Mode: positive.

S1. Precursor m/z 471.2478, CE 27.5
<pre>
1. 55.0551 / 17 (C4H7+)
2. 57.0343 / 7 (C3H5O+)
3. 67.0549 / 33 (C5H7+)
4. 69.0705 / 19 (C5H9+)
5. 79.0547 / 11 (C6H7+)
6. 81.0704 / 34 (C6H9+)
7. 83.0861 / 9 (C6H11+)
8. 91.0546 / 5 (C7H7+)
9. 93.0703 / 9 (C7H9+)
10. 95.0860 / 22 (C7H11+)
11. 105.0701 / 5 (C8H9+)
12. 107.0856 / 4 (C8H11+)
13. 109.1014 / 7 (C8H13+)
14. 121.1016 / 4 (C9H13+)
15. 134.9816 / 100 (CH5NaO4P+)
16. 337.2731 / 45 (C21H37O3+ (loss of CH4NaO4P))
17. 359.2560 / 10 (C21H36NaO3+ (loss of CH5O4P))
18. 471.2479 / 90 (C22H41NaO7P+ precursor)
</pre>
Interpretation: Tentatively CCCCCC=CCC=CCCCCCCCC(=O)OCC(O)COP(=O)(O)OC or a related isomer (C22H41O7P, [M+Na]+). Class: Glycerophospholipids. (p = 0.57).
Chance of each structure for C22H41O7P [M+Na]+: CCCCCC=CCC=CCCCCCCCC(=O)OCC(O)COP(=O)(O)OC (57%); CCCCCC=CCC=CCCCCCCCC(=O)OC(CO)COP(=O)(O)OC (in silico) (4%); other (39%)

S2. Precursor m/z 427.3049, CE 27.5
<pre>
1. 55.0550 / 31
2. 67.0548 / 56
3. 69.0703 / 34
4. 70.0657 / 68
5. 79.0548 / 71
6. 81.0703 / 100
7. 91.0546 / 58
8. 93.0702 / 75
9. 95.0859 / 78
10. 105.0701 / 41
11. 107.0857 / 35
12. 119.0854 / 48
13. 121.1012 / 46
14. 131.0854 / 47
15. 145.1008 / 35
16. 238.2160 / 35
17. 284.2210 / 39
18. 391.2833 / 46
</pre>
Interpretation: Low-mass fragments fit 145.1008 C11H13+, 131.0854 C10H11+, 121.1012 C9H13+, 119.0854 C9H11+, 107.0857 C8H11+, 105.0701 C8H9+, 95.0859 C7H11+, 93.0702 C7H9+, 91.0546 C7H7+, 81.0703 C6H9+, 79.0548 C6H7+, 70.0657 C4H8N+, 69.0703 C5H9+, 67.0548 C5H7+. No formula scored well. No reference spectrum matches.

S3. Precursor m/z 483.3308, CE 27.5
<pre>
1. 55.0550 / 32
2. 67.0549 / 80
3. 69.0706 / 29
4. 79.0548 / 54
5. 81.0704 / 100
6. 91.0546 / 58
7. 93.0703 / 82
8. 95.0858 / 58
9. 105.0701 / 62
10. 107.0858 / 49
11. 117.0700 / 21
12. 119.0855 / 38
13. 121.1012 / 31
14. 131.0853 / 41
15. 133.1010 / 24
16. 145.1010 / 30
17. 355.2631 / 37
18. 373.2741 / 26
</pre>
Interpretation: Low-mass fragments fit 145.1010 C11H13+, 133.1010 C10H13+, 131.0853 C10H11+, 121.1012 C9H13+, 119.0855 C9H11+, 117.0700 C9H9+, 107.0858 C8H11+, 105.0701 C8H9+, 95.0858 C7H11+, 93.0703 C7H9+, 91.0546 C7H7+, 81.0704 C6H9+, 79.0548 C6H7+. No formula scored well. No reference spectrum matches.

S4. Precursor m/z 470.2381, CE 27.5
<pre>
1. 67.0549 / 12 (C5H7+)
2. 69.0341 / 3 (C4H5O+)
3. 81.0705 / 3 (C6H9+)
4. 85.0289 / 4 (C4H5O2+)
5. 105.0703 / 3 (C8H9+)
6. 109.1014 / 31 (C8H13+)
7. 119.0857 / 4 (C9H11+)
8. 120.0810 / 2
9. 146.0961 / 4 (C10H12N+)
10. 148.1117 / 11 (C10H14N+)
11. 174.1274 / 8 (C12H16N+)
12. 218.1535 / 3 (C14H20NO+)
13. 220.1330 / 22 (C13H18NO2+)
14. 260.1644 / 10 (C16H22NO2+)
15. 262.1803 / 4 (C16H24NO2+)
16. 290.1747 / 18 (C17H24NO3+ (loss of C6H12O6))
17. 308.1853 / 72 (C17H26NO4+ (loss of C6H10O5))
18. 470.2382 / 100 (C23H36NO9+ precursor)
</pre>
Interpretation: Ion formula probably C23H36NO9+. (p = 0.70).

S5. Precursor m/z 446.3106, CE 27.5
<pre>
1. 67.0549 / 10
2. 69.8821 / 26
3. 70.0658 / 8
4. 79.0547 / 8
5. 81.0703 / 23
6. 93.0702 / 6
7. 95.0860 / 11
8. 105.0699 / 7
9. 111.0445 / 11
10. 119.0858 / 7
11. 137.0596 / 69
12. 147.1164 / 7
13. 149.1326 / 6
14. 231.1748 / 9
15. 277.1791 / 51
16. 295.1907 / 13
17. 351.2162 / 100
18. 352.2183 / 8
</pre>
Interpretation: Low-mass fragments fit 149.1326 C11H17+, 119.0858 C9H11+, 111.0445 C6H7O2+, 105.0699 C8H9+, 95.0860 C7H11+, 93.0702 C7H9+, 81.0703 C6H9+, 79.0547 C6H7+. No formula scored well. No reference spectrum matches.

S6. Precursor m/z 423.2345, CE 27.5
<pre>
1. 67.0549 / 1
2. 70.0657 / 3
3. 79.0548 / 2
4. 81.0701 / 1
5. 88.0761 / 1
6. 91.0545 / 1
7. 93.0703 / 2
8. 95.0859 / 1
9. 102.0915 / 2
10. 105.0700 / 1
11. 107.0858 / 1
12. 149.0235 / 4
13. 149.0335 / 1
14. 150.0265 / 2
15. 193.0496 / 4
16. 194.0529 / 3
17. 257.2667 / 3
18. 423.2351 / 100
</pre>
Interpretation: Low-mass fragments fit 107.0858 C8H11+, 105.0700 C8H9+, 102.0915 C5H12NO+, 95.0859 C7H11+, 93.0703 C7H9+, 91.0545 C7H7+, 88.0761 C4H10NO+, 81.0701 C6H9+, 79.0548 C6H7+, 70.0657 C4H8N+. No formula scored well. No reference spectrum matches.

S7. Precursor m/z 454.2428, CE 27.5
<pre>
1. 56.0503 / 3
2. 70.0658 / 48 (C4H8N+)
3. 72.0815 / 7 (C4H10N+)
4. 84.0449 / 6 (C4H6NO+)
5. 84.0813 / 12 (C5H10N+)
6. 86.0969 / 10 (C5H12N+)
7. 98.0605 / 4 (C5H8NO+)
8. 116.0708 / 4 (C5H10NO2+)
9. 119.0856 / 3
10. 120.0809 / 5 (C8H10N+)
11. 129.1022 / 7
12. 274.1797 / 11 (C17H24NO2+ (loss of C6H12O6))
13. 292.1902 / 100 (C17H26NO3+ (loss of C6H10O5))
14. 293.1940 / 5
15. 357.1770 / 3
16. 454.2428 / 48 (C23H36NO8+ precursor)
</pre>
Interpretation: Ion C23H36NO8+, likely [M+H]+ of C23H35NO8; structure open. (p = 0.75).

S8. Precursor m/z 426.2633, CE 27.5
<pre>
1. 70.0658 / 55 (C4H8N+)
2. 79.0549 / 24 (C6H7+)
3. 81.0705 / 26 (C6H9+)
4. 84.0812 / 24 (C5H10N+)
5. 91.0546 / 27 (C7H7+)
6. 93.0703 / 31 (C7H9+)
7. 105.0701 / 48 (C8H9+)
8. 107.0858 / 32 (C8H11+)
9. 114.0551 / 30 (C5H8NO2+)
10. 119.0859 / 35 (C9H11+)
11. 120.0809 / 100 (C8H10N+)
12. 140.0704 / 30 (C7H10NO2+)
13. 143.0854 / 32 (C11H11+)
14. 233.1535 / 60 (C15H21O2+ (loss of C11H15NO2))
15. 316.1900 / 50 (C19H26NO3+ (loss of C7H10O))
16. 334.2005 / 41 (C19H28NO4+ (loss of C7H8))
17. 408.2523 / 38
18. 426.2633 / 96 (C26H36NO4+ precursor)
</pre>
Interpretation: Ion formula probably C26H36NO4+. (p = 0.90).

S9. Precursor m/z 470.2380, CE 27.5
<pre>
1. 69.0343 / 6 (C4H5O+)
2. 69.0705 / 6 (C5H9+)
3. 81.0705 / 5 (C6H9+)
4. 119.0855 / 5 (C9H11+)
5. 134.0965 / 5 (C9H12N+)
6. 148.1115 / 8 (C10H14N+)
7. 150.0908 / 6 (C9H12NO+)
8. 160.1118 / 11 (C11H14N+)
9. 174.1275 / 6 (C12H16N+)
10. 185.1198 / 6
11. 190.1584 / 5 (C13H20N+)
12. 200.1431 / 9 (C14H18N+)
13. 208.1326 / 6 (C12H18NO2+)
14. 218.1537 / 15 (C14H20NO+)
15. 244.1692 / 6 (C16H22NO+)
16. 290.1745 / 100 (C17H24NO3+ (loss of C6H12O6))
17. 308.1851 / 44 (C17H26NO4+ (loss of C6H10O5))
18. 470.2379 / 74 (C23H36NO9+ precursor)
</pre>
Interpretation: Ion C23H36NO9+, likely [M+H]+ of C23H35NO9; structure open. (p = 0.87).

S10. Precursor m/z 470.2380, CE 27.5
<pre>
1. 69.0342 / 5 (C4H5O+)
2. 81.0705 / 5 (C6H9+)
3. 85.0290 / 8 (C4H5O2+)
4. 119.0857 / 5 (C9H11+)
5. 134.0964 / 5 (C9H12N+)
6. 148.1119 / 8 (C10H14N+)
7. 150.0914 / 8 (C9H12NO+)
8. 160.1120 / 10 (C11H14N+)
9. 174.1279 / 6 (C12H16N+)
10. 176.1071 / 5 (C11H14NO+)
11. 185.1201 / 5
12. 200.1432 / 13 (C14H18N+)
13. 208.1328 / 8 (C12H18NO2+)
14. 218.1537 / 21 (C14H20NO+)
15. 244.1695 / 8 (C16H22NO+)
16. 290.1746 / 100 (C17H24NO3+ (loss of C6H12O6))
17. 308.1851 / 24 (C17H26NO4+ (loss of C6H10O5))
18. 470.2382 / 87 (C23H36NO9+ precursor)
</pre>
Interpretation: Ion C23H36NO9+, likely [M+H]+ of C23H35NO9; structure open. (p = 0.87).

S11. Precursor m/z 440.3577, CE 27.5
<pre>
1. 57.0707 / 62 (C4H9+)
2. 59.0500 / 19 (C3H7O+)
3. 71.0862 / 100 (C5H11+)
4. 85.1017 / 67 (C6H13+)
5. 89.0602 / 60 (C4H9O2+)
6. 103.0757 / 4 (C5H11O2+)
7. 127.1480 / 6 (C9H19+)
8. 130.0866 / 3
9. 133.0859 / 58 (C6H13O3+)
10. 177.1123 / 9 (C8H17O4+)
11. 185.1900 / 10 (C12H25O+)
12. 221.1380 / 5 (C10H21O5+)
13. 229.2176 / 3
14. 239.1490 / 29 (C10H23O6+)
15. 283.1744 / 8
16. 423.3315 / 8 (C22H47O7+ (loss of NH3))
</pre>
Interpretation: Tentatively CCCCCCCCCCOCCOCCOCCOCCOCCOCCO or a related isomer (C22H46O7, [M+NH4]+). Class: Organooxygen compounds. (p = 0.61).
Chance of each structure for C22H46O7 [M+NH4]+: CCCCCCCCCCOCCOCCOCCOCCOCCOCCO (61%); CC(C)CCCCCCCOCCOCCOCCOCCOCCOCCO (6%); other (33%)

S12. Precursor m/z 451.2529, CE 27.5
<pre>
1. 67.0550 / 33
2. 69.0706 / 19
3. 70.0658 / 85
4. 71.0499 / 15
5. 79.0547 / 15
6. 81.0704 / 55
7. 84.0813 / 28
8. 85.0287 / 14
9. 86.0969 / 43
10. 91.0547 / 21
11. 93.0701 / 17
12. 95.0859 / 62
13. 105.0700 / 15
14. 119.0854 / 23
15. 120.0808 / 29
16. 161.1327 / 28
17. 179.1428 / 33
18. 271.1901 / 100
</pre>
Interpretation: Losses from the precursor: C6H12O6 to 271.1901. Low-mass fragments fit 161.1327 C12H17+, 120.0808 C8H10N+, 119.0854 C9H11+, 105.0700 C8H9+, 95.0859 C7H11+, 93.0701 C7H9+, 91.0547 C7H7+, 86.0969 C5H12N+, 85.0287 C4H5O2+, 84.0813 C5H10N+, 81.0704 C6H9+, 79.0547 C6H7+. No formula scored well. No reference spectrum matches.

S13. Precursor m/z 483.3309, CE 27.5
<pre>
1. 55.0550 / 26 (C4H7+)
2. 67.0549 / 77 (C5H7+)
3. 69.0706 / 23 (C5H9+)
4. 79.0548 / 60 (C6H7+)
5. 81.0704 / 100 (C6H9+)
6. 91.0546 / 58 (C7H7+)
7. 93.0703 / 72 (C7H9+)
8. 95.0859 / 59 (C7H11+)
9. 105.0701 / 50 (C8H9+)
10. 107.0857 / 43 (C8H11+)
11. 117.0699 / 19 (C9H9+)
12. 119.0856 / 40 (C9H11+)
13. 121.1012 / 28 (C9H13+)
14. 131.0854 / 35 (C10H11+)
15. 133.1010 / 24 (C10H13+)
16. 145.1010 / 26 (C11H13+)
17. 355.2622 / 31
18. 373.2734 / 21 (C24H37O3+ (loss of C3H10O4))
</pre>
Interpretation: Ion formula probably C27H47O7+. (p = 0.81).

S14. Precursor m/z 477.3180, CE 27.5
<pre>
1. 57.0707 / 2 (C4H9+)
2. 67.0548 / 4 (C5H7+)
3. 81.0703 / 3 (C6H9+)
4. 95.0861 / 2 (C7H11+)
5. 281.2888 / 2
6. 445.2918 / 48 (C25H42NaO5+ (loss of CH4O))
7. 477.3186 / 100 (C26H46NaO6+ precursor)
</pre>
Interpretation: Ion formula probably C26H46NaO6+. (p = 0.54).

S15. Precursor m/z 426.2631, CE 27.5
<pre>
1. 70.0658 / 92 (C4H8N+)
2. 79.0548 / 46 (C6H7+)
3. 81.0703 / 52 (C6H9+)
4. 91.0546 / 54 (C7H7+)
5. 93.0704 / 53 (C7H9+)
6. 94.0657 / 44 (C6H8N+)
7. 105.0701 / 69 (C8H9+)
8. 107.0858 / 43 (C8H11+)
9. 114.0550 / 59 (C5H8NO2+)
10. 119.0853 / 52 (C9H11+)
11. 120.0810 / 47 (C8H10N+)
12. 140.0702 / 68 (C7H10NO2+)
13. 145.1008 / 48 (C11H13+)
14. 157.1007 / 42 (C12H13+)
15. 165.0907 / 53 (C10H13O2+)
16. 180.1018 / 44 (C10H14NO2+)
17. 299.1990 / 51
18. 426.2630 / 100 (C26H36NO4+ precursor)
</pre>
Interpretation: Ion formula probably C26H36NO4+. (p = 0.70).

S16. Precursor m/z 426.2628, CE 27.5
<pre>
1. 70.0658 / 100 (C4H8N+)
2. 86.0968 / 45 (C5H12N+)
3. 91.0545 / 43 (C7H7+)
4. 94.0657 / 33 (C6H8N+)
5. 100.1124 / 40 (C6H14N+)
6. 105.0702 / 49 (C8H9+)
7. 114.0552 / 33 (C5H8NO2+)
8. 119.0856 / 36 (C9H11+)
9. 120.0808 / 54 (C8H10N+)
10. 140.0704 / 49 (C7H10NO2+)
11. 143.0856 / 38 (C11H11+)
12. 157.1009 / 33 (C12H13+)
13. 210.1488 / 33 (C12H20NO2+)
14. 233.1523 / 66
15. 316.1900 / 59 (C19H26NO3+ (loss of C7H10O))
16. 334.2005 / 42 (C19H28NO4+ (loss of C7H8))
17. 408.2533 / 44 (C26H34NO3+ (loss of H2O))
18. 426.2622 / 92 (C26H36NO4+ precursor)
</pre>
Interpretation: Ion formula probably C26H36NO4+. (p = 0.90).

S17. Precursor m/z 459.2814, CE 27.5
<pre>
1. 56.0503 / 4 (C3H6N+)
2. 69.0706 / 6 (C5H9+)
3. 70.0659 / 7 (C4H8N+)
4. 74.0608 / 7 (C3H8NO+)
5. 84.0450 / 4
6. 84.0813 / 9 (C5H10N+)
7. 86.0970 / 100 (C5H12N+)
8. 120.0809 / 4 (C8H10N+)
9. 126.0549 / 6 (C6H8NO2+)
10. 157.1334 / 7 (C8H17N2O+)
11. 187.1440 / 7 (C9H19N2O2+)
12. 197.0920 / 14 (C9H13N2O3+)
13. 215.1028 / 6 (C9H15N2O4+)
14. 215.1387 / 5 (C10H19N2O3+)
15. 245.1861 / 8 (C12H25N2O3+)
16. 300.1914 / 7 (C14H26N3O4+ (loss of C7H13NO3))
17. 328.1873 / 4 (C15H26N3O5+ (loss of C6H13NO2))
</pre>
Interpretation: Ion C21H39N4O7+, likely [M+H]+ of C21H38N4O7; structure open. (p = 0.85).

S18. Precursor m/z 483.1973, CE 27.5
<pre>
1. 69.0341 / 4
2. 70.0659 / 16 (C4H8N+)
3. 72.0814 / 7 (C4H10N+)
4. 84.0814 / 7 (C5H10N+)
5. 85.0290 / 9 (C4H5O2+)
6. 86.0970 / 9 (C5H12N+)
7. 110.0715 / 16
8. 178.1334 / 4
9. 196.0995 / 9
10. 212.1098 / 7
11. 223.1553 / 4
12. 224.0936 / 6
13. 239.1176 / 22 (C15H15N2O+)
14. 241.1334 / 8 (C15H17N2O+)
15. 251.1500 / 5 (C11H23O6+)
16. 267.1125 / 55
17. 285.1230 / 100 (C16H17N2O3+ (loss of C6H14O7))
18. 303.1337 / 35 (C16H19N2O4+ (loss of C6H12O6))
</pre>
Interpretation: Ion C22H31N2O10+, likely [M+H]+ of C22H30N2O10; structure open. (p = 0.71).

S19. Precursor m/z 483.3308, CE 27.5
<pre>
1. 55.0550 / 27 (C4H7+)
2. 67.0549 / 87 (C5H7+)
3. 69.0706 / 27 (C5H9+)
4. 79.0548 / 70 (C6H7+)
5. 81.0704 / 100 (C6H9+)
6. 91.0546 / 69 (C7H7+)
7. 93.0703 / 74 (C7H9+)
8. 95.0859 / 65 (C7H11+)
9. 105.0701 / 53 (C8H9+)
10. 107.0857 / 42 (C8H11+)
11. 117.0700 / 22 (C9H9+)
12. 119.0857 / 41 (C9H11+)
13. 121.1013 / 31 (C9H13+)
14. 131.0854 / 42 (C10H11+)
15. 133.1011 / 29 (C10H13+)
16. 145.1010 / 27 (C11H13+)
17. 355.2628 / 33 (C24H35O2+ (loss of C3H12O5))
18. 373.2729 / 25 (C24H37O3+ (loss of C3H10O4))
</pre>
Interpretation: Ion formula probably C27H47O7+. (p = 0.81).

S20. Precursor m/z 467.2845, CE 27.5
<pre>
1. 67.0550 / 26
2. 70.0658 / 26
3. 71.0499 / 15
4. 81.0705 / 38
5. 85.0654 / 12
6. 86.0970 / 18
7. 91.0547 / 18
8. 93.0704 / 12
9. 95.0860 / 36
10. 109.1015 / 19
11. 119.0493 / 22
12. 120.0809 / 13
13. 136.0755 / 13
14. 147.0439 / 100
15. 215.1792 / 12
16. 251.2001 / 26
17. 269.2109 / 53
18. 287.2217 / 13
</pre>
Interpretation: Losses from the precursor: C6H12O6 to 287.2217. Low-mass fragments fit 136.0755 C8H10NO+, 120.0809 C8H10N+, 109.1015 C8H13+, 95.0860 C7H11+, 93.0704 C7H9+, 91.0547 C7H7+, 86.0970 C5H12N+, 85.0654 C5H9O+, 81.0705 C6H9+. No formula scored well. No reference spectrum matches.

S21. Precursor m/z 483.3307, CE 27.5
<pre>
1. 55.0550 / 27 (C4H7+)
2. 67.0550 / 83 (C5H7+)
3. 69.0706 / 23 (C5H9+)
4. 79.0548 / 67 (C6H7+)
5. 81.0704 / 100 (C6H9+)
6. 91.0546 / 68 (C7H7+)
7. 93.0703 / 75 (C7H9+)
8. 95.0859 / 57 (C7H11+)
9. 105.0701 / 56 (C8H9+)
10. 107.0857 / 42 (C8H11+)
11. 117.0697 / 17 (C9H9+)
12. 119.0857 / 41 (C9H11+)
13. 121.1013 / 28 (C9H13+)
14. 131.0854 / 39 (C10H11+)
15. 133.1012 / 23 (C10H13+)
16. 145.1007 / 26 (C11H13+)
17. 355.2640 / 35 (C24H35O2+ (loss of C3H12O5))
18. 373.2725 / 22
</pre>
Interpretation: Ion formula probably C27H47O7+. (p = 0.81).

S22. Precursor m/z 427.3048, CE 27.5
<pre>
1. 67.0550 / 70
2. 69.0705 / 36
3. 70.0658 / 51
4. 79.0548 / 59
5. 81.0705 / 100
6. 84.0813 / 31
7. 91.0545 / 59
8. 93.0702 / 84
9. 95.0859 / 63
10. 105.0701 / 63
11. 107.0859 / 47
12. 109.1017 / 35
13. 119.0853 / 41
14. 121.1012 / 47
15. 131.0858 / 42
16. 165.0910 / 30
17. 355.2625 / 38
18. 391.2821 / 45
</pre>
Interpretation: Low-mass fragments fit 131.0858 C10H11+, 121.1012 C9H13+, 119.0853 C9H11+, 109.1017 C8H13+, 107.0859 C8H11+, 105.0701 C8H9+, 95.0859 C7H11+, 93.0702 C7H9+, 91.0545 C7H7+, 84.0813 C5H10N+, 81.0705 C6H9+, 79.0548 C6H7+, 70.0658 C4H8N+, 69.0705 C5H9+. No formula scored well. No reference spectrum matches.

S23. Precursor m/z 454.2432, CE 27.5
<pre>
1. 70.0658 / 6 (C4H8N+)
2. 105.0702 / 3
3. 119.0857 / 3
4. 133.1012 / 3
5. 134.0962 / 4 (C9H12N+)
6. 148.1118 / 3
7. 160.1120 / 4
8. 274.1797 / 12 (C17H24NO2+ (loss of C6H12O6))
9. 292.1902 / 94 (C17H26NO3+ (loss of C6H10O5))
10. 293.1935 / 4
11. 454.2430 / 100 (C23H36NO8+ precursor)
</pre>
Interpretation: Ion C23H36NO8+, likely [M+H]+ of C23H35NO8; structure open. (p = 0.78).

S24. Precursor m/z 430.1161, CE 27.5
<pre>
1. 70.0658 / 7 (C4H8N+)
2. 72.0814 / 4 (C4H10N+)
3. 84.0813 / 5 (C5H10N+)
4. 86.0969 / 7 (C5H12N+)
5. 91.0545 / 7 (C7H7+)
6. 119.0493 / 20 (C8H7O+)
7. 129.1021 / 3
8. 147.0439 / 100 (C9H7O2+)
</pre>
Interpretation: Ion formula probably C18H24NO9S+. (p = 0.60).

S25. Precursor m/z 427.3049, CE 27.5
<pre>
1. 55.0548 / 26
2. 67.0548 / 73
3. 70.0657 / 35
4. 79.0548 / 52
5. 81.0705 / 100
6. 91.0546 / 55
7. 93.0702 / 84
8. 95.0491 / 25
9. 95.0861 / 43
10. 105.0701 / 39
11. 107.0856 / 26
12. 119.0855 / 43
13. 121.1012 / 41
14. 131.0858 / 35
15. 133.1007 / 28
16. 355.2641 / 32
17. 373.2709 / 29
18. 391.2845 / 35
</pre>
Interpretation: Losses from the precursor: 2 H2O to 391.2845. Low-mass fragments fit 131.0858 C10H11+, 121.1012 C9H13+, 119.0855 C9H11+, 107.0856 C8H11+, 105.0701 C8H9+, 95.0861 C7H11+, 95.0491 C6H7O+, 93.0702 C7H9+, 91.0546 C7H7+, 81.0705 C6H9+, 79.0548 C6H7+, 70.0657 C4H8N+, 67.0548 C5H7+, 55.0548 C4H7+. No formula scored well. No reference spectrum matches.

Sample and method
Species named by the depositors: Polygonatum cyrtonema
Acquired on: Q Exactive
Title: Reference metabolome of Polygonatum cyrtonema, several tissues, redundant spectra removed
